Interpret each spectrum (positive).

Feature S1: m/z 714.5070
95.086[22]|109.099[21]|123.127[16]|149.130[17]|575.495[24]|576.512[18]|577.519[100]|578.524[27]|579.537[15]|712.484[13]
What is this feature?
Tentative composition C39H73NO8P+. Eluted at 495 s.

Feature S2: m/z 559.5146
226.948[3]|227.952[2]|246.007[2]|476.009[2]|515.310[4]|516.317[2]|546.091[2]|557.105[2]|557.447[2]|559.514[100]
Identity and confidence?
Tentative composition C34H68N2NaO2+. Another ion of the same compound would help confirm this. Eluted at 635 s.

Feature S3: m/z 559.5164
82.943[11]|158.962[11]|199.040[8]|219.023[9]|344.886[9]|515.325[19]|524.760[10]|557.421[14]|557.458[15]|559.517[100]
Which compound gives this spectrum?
Tentative composition C34H68N2NaO2+. Another ion of the same compound would help confirm this. Eluted at 630 s.

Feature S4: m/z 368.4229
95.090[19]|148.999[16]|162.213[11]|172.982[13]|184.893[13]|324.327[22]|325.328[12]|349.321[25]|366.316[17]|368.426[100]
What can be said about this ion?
Tentative composition C25H54N+. This scan alone may not settle the call. Some main peaks are unassigned, so the spectrum may be mixed. Eluted at 718 s.

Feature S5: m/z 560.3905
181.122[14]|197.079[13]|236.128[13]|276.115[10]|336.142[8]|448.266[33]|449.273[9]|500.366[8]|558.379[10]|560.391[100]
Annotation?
C31H55NNaO6+; most likely C31H55NO6 as [M+Na]+. No structure assigned. This scan alone may not settle the call. Eluted at 578 s.
Peak assignments: 181.122: C11H17O2+ | 236.128: C13H18NO3+ | 336.142: C15H23NNaO6+ | 448.266: C23H39NNaO6+ | 500.366: C29H51NNaO4+ (loss of C2H4O2) | 560.391: C31H55NNaO6+ (precursor)

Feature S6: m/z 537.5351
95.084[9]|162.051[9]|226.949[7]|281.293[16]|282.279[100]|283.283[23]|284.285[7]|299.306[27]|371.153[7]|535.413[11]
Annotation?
C34H69N2O2+; most likely C34H68N2O2 as [M+H]+. No structure assigned. Eluted at 644 s.
Peak assignments: 95.084: C7H11+ | 281.293: C18H37N2+ | 282.279: C18H36NO+ | 299.306: C18H39N2O+
Chance of each structure for C34H68N2O2 [M+H]+: N-[2-(hexadecanoylamino)ethyl]hexadecanamide, CCCCCCCCCCCCCCCC(=O)NCCNC(=O)CCCCCCCCCCCCCCC: 0.30 | 2-hexyl-N-[2-(2-hexyldecanoylamino)ethyl]decanamide, CCCCCCCCC(CCCCCC)C(=O)NCCNC(=O)C(CCCCCC)CCCCCCCC: 0.04 | not listed: 0.66

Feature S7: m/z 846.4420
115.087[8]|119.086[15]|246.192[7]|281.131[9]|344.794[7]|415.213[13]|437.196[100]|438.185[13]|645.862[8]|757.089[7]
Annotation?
Tentative composition C48H64NO12+. Another ion of the same compound would help confirm this. Eluted at 371 s.
Peak assignments: 119.086: C9H11+ | 281.131: C22H17+ | 437.196: C26H29O6+ | 438.185: C32H24NO+

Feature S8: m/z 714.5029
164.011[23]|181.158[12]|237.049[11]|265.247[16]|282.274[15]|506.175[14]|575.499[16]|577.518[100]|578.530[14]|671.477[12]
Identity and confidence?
Tentative composition C37H74NNaO8P+. Likely class: Glycerophospholipids. Eluted at 484 s.
Peak assignments: 181.158: C12H21O+ | 237.049: C6H15NaO6P+ | 575.499: C35H68NaO4+

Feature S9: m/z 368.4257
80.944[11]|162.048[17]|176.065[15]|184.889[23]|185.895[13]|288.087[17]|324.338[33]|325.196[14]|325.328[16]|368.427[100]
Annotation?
Tentative composition C25H54N+. This scan alone may not settle the call. Some main peaks are unassigned, so the spectrum may be mixed. Eluted at 747 s.

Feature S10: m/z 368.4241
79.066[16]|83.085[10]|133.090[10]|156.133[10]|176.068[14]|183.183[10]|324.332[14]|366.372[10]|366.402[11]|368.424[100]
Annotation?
Tentative composition C25H54N+. This scan alone may not settle the call. Eluted at 740 s.

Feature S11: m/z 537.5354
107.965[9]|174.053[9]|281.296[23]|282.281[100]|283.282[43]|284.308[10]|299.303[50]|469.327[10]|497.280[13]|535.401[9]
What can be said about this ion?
C34H69N2O2+; most likely C34H68N2O2 as [M+H]+. No structure assigned. Eluted at 646 s.

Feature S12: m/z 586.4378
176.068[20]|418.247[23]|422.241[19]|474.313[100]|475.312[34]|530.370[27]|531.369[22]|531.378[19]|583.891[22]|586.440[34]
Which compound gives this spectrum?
Tentative composition C36H61NO3P+. This scan alone may not settle the call. Some main peaks are unassigned, so the spectrum may be mixed. Eluted at 710 s.

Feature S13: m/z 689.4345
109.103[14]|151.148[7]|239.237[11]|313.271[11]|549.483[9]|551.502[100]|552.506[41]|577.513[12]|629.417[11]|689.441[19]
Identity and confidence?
Tentative composition C34H57N8O7+. The call may need more than this one scan. Some main peaks are unassigned, so the spectrum may be mixed. Eluted at 546 s.

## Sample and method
Species named by the depositors: Homo sapiens
Acquired on: maXis
Preparation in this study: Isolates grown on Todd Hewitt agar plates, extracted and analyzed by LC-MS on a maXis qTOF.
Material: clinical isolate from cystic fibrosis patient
Medium: Todd Hewitt agar
Data set: CF Strains Todd Hewitt Agar
MassIVE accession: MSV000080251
